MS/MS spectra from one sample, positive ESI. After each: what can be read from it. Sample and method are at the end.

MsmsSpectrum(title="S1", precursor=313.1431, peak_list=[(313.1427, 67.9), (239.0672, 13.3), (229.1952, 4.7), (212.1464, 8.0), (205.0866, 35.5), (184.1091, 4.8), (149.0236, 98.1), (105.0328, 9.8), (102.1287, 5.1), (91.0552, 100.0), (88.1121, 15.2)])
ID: Likely Benzyl butyl phthalate, CCCCOC(=O)c1ccccc1C(=O)OCc1ccccc1 or a close isomer (C19H20O4, [M+H]+). Class: Benzene and substituted derivatives. Elutes at 662 s.
Possible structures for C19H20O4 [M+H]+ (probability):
- Benzyl butyl phthalate, CCCCOC(=O)c1ccccc1C(=O)OCc1ccccc1: 0.44
- not listed: 0.56
Fragment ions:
- m/z 313.1427 C19H21O4+ (precursor)
- m/z 205.0866 C12H13O3+ (C7H8O lost)
- m/z 149.0236 C8H5O3+ (C11H16O lost)
- m/z 105.0328 C7H5O+
- m/z 91.0552 C7H7+

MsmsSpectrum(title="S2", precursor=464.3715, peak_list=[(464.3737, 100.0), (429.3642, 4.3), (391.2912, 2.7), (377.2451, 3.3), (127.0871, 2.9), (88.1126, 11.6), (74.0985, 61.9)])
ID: Best ion formula, uncertain: C28H50NO4+. This scan alone may not settle the call. Elutes at 662 s.

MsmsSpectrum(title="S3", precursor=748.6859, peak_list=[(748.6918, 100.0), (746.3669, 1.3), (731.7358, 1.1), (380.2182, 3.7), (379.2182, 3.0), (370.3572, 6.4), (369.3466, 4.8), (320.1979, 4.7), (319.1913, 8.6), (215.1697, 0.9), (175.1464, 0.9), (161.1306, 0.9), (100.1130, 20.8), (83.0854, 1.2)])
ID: Low-mass fragments fit 100.1130 C6H14N+, 83.0854 C6H11+. Elutes at 642 s.

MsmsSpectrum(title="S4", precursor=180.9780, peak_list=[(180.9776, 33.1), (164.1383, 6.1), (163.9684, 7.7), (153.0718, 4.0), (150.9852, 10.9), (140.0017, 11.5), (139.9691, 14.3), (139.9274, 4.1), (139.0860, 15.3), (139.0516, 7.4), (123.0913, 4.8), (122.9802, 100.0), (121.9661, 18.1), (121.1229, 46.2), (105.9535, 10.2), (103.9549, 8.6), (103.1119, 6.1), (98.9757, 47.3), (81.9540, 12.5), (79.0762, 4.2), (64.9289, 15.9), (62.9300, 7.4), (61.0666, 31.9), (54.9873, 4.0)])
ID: Likely inorganic or metal-containing ion. Elutes at 684 s.

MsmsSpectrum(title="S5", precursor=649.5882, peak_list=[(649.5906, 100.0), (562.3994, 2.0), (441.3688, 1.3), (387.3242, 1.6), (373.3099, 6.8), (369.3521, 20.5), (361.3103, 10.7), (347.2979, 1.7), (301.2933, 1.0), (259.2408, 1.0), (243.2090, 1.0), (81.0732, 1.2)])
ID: A weak lead: CE 18:2, C45H76O2, [M+H]+. Elutes at 641 s.
Fragment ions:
- m/z 649.5906 C45H77O2+ (precursor)
- m/z 387.3242 C26H43O2+
- m/z 373.3099 C25H41O2+
- m/z 369.3521 C27H45+
- m/z 361.3103 C24H41O2+
- m/z 259.2408 C19H31+

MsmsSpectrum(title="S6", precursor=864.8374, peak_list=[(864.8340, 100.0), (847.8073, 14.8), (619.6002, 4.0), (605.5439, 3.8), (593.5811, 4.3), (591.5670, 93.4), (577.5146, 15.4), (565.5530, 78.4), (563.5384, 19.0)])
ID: Ion formula C55H110NO5+; adduct and structure open. Class: Glycerolipids. Elutes at 671 s.
Fragment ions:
- m/z 864.8340 C55H110NO5+ (precursor)
- m/z 847.8073 C55H107O5+ (NH3 lost)
- m/z 619.6002 C41H79O3+
- m/z 565.5530 C37H73O3+
- m/z 563.5384 C37H71O3+

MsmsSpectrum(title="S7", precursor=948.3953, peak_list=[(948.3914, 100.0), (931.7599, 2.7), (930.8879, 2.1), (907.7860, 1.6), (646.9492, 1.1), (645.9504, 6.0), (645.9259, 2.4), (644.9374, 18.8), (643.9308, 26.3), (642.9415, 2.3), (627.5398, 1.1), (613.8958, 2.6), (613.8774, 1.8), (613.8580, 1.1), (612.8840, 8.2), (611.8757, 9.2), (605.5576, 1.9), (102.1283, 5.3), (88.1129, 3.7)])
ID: Low-mass fragments fit 102.1283 C6H16N+, 88.1129 C5H14N+. Elutes at 640 s.

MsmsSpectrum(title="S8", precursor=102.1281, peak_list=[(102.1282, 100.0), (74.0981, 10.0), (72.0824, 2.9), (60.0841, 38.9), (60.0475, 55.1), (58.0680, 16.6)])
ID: Best ion formula, uncertain: C6H16N+. Much of the strong signal is not assigned to this ion. Elutes at 672 s.

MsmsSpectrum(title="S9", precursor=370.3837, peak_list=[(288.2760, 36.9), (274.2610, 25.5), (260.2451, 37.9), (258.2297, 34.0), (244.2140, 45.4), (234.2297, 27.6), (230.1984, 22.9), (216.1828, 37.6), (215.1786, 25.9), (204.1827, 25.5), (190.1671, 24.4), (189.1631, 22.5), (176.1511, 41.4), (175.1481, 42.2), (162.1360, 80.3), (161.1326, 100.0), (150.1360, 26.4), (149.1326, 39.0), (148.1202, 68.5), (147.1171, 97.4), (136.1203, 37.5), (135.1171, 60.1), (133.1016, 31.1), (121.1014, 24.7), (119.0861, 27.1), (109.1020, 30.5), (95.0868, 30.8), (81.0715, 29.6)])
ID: Low-mass fragments fit 161.1326 C12H17+, 149.1326 C11H17+, 147.1171 C11H15+, 135.1171 C10H15+, 133.1016 C10H13+, 121.1014 C9H13+, 119.0861 C9H11+, 109.1020 C8H13+. Elutes at 656 s.

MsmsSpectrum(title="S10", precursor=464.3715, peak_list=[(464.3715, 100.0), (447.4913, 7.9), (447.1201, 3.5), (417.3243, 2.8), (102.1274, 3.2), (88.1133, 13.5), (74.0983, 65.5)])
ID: Best ion formula, uncertain: C28H50NO4+. This scan alone may not settle the call. Elutes at 694 s.

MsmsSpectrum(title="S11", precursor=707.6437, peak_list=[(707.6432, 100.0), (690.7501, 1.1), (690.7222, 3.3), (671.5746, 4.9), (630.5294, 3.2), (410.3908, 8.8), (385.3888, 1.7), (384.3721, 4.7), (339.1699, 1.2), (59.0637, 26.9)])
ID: Best ion formula, uncertain: C47H83N2O2+. Another ion of the same compound would help confirm this. Elutes at 642 s.

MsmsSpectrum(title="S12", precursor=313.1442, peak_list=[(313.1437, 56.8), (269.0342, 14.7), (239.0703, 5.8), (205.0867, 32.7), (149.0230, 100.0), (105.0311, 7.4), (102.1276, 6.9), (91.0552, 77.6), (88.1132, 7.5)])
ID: Likely Benzyl butyl phthalate, CCCCOC(=O)c1ccccc1C(=O)OCc1ccccc1 or a close isomer (C19H20O4, [M+H]+). Class: Benzene and substituted derivatives. Elutes at 693 s.
Possible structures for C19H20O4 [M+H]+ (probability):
- Benzyl butyl phthalate, CCCCOC(=O)c1ccccc1C(=O)OCc1ccccc1: 0.44
- not listed: 0.56
Fragment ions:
- m/z 313.1437 C19H21O4+ (precursor)
- m/z 239.0703 C15H11O3+ (C4H10O lost)
- m/z 205.0867 C12H13O3+ (C7H8O lost)
- m/z 149.0230 C8H5O3+ (C11H16O lost)
- m/z 91.0552 C7H7+

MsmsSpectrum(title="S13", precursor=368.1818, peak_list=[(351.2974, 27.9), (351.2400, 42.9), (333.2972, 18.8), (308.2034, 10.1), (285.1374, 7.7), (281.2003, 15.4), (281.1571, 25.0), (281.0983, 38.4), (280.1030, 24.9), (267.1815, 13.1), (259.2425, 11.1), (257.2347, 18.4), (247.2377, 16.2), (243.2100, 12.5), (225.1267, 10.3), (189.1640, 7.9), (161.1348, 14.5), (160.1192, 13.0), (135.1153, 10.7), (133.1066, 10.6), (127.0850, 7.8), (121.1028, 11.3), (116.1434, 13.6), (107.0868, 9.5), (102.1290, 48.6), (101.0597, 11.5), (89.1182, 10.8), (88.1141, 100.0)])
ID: Low-mass fragments fit 116.1434 C7H18N+. Elutes at 654 s.

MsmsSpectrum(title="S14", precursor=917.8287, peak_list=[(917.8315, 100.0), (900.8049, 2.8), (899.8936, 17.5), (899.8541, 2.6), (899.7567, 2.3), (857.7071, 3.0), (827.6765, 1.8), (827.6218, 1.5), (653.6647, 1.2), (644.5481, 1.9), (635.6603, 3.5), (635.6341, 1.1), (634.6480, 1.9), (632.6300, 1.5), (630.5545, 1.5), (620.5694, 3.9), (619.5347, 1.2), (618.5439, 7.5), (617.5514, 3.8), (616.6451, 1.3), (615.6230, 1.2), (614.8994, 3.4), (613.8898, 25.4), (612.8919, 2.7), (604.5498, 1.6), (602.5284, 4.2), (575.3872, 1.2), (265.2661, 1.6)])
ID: Best ion formula, uncertain: C57H109N2O6+. Another ion of the same compound would help confirm this. Elutes at 637 s.

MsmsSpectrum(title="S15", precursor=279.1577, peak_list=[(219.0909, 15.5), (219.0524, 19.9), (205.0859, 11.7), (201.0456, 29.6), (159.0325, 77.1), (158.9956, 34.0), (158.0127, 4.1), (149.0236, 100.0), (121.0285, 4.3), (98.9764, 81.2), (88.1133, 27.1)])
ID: Likely calcium adduct ion: CaC10H27N2O4+. Elutes at 661 s.

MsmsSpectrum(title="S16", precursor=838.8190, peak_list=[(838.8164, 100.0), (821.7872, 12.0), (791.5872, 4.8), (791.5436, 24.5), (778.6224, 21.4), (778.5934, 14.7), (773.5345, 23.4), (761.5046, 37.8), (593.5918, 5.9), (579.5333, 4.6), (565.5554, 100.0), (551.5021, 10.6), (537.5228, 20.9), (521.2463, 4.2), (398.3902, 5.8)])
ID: Ion formula C53H108NO5+; adduct and structure open. This scan alone may not settle the call. Elutes at 670 s.

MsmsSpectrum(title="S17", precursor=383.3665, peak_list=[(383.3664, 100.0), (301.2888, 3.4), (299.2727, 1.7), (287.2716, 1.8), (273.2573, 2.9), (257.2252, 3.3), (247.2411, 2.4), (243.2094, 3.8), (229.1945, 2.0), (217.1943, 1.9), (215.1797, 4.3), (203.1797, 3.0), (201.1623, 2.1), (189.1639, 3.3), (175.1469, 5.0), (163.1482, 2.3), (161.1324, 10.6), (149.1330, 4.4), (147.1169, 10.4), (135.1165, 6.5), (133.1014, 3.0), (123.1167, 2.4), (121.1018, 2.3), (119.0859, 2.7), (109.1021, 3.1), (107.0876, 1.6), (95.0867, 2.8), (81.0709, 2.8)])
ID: Ion formula C28H47+; adduct and structure open. Class: Steroids and steroid derivatives. Elutes at 648 s.
Possible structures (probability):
- Campesterol, CC(C)C(C)CCC(C)C1CCC2C3CC=C4CC(O)CCC4(C)C3CCC12C as [M+H-H2O]+: 0.30
- 6alpha-hydroxycampestanol, CC(C)C(C)CCC(C)C1CCC2C3CC(O)C4CC(O)CCC4(C)C3CCC12C as [M+H-2H2O]+: 0.04
- not listed: 0.66
Fragment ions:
- m/z 383.3664 C28H47+ (precursor)
- m/z 301.2888 C22H37+ (C6H10 lost)
- m/z 299.2727 C22H35+ (C6H12 lost)
- m/z 287.2716 C21H35+ (C7H12 lost)
- m/z 273.2573 C20H33+ (C8H14 lost)
- m/z 257.2252 C19H29+ (C9H18 lost)
- m/z 247.2411 C18H31+ (C10H16 lost)
- m/z 243.2094 C18H27+ (C10H20 lost)
- m/z 229.1945 C17H25+ (C11H22 lost)
- m/z 217.1943 C16H25+ (C12H22 lost)
- m/z 215.1797 C16H23+ (C12H24 lost)
- m/z 203.1797 C15H23+ (C13H24 lost)
- m/z 189.1639 C14H21+ (C14H26 lost)
- m/z 163.1482 C12H19+
- m/z 161.1324 C12H17+
- m/z 149.1330 C11H17+
- m/z 147.1169 C11H15+
- m/z 135.1165 C10H15+
- m/z 133.1014 C10H13+
- m/z 123.1167 C9H15+
- m/z 121.1018 C9H13+
- m/z 119.0859 C9H11+
- m/z 109.1021 C8H13+
- m/z 81.0709 C6H9+

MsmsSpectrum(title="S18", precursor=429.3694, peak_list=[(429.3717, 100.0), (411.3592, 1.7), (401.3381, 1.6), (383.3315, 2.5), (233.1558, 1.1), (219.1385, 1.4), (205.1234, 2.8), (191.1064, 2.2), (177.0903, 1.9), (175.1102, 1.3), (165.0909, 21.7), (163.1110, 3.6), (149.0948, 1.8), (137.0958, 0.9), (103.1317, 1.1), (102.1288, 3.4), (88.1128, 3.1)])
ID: Best ion formula, uncertain: C29H49O2+. This scan alone may not settle the call. Elutes at 699 s.
Fragment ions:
- m/z 429.3717 C29H49O2+ (precursor)
- m/z 383.3315 C27H43O+ (C2H6O lost)
- m/z 219.1385 C14H19O2+
- m/z 205.1234 C13H17O2+
- m/z 191.1064 C12H15O2+
- m/z 177.0903 C11H13O2+
- m/z 165.0909 C10H13O2+
- m/z 163.1110 C11H15O+
- m/z 137.0958 C9H13O+

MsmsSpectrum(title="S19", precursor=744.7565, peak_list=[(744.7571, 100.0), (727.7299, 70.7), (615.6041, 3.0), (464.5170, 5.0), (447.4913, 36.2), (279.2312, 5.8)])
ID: Likely formula C50H94O2 ([M+NH4]+, ion C50H98NO2+). Elutes at 685 s.
Possible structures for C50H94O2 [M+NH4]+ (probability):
- dotriacontyl (9Z,12Z,15Z)-octadeca-9,12,15-trienoate, CCC=CCC=CCC=CCCCCCCCC(=O)OCCCCCCCCCCCCCCCCCCCCCCCCCCCCCCCC: 0.28
- CCC=CCC=CCC=CCCCCCCCC(=O)OCCCCCCCCCCCCCCCCCCCCCCCCCCCCC(C)CC: 0.08
- CCC=CCC=CCC=CCCCCCCCC(=O)OCCCCCCCCCCCCCCCCCCCCCCCCCCCCCC(C)C: 0.07
- not listed: 0.57
Fragment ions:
- m/z 744.7571 C50H98NO2+ (precursor)
- m/z 727.7299 C50H95O2+ (NH3 lost)
- m/z 615.6041 C42H79O2+ (C8H19N lost)
- m/z 464.5170 C32H66N+
- m/z 447.4913 C32H63+
- m/z 279.2312 C18H31O2+

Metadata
Organism or sample type: Homo sapiens
Treatment: rest
Clinical group: scleroderma with PAH
Material: plasma
Method: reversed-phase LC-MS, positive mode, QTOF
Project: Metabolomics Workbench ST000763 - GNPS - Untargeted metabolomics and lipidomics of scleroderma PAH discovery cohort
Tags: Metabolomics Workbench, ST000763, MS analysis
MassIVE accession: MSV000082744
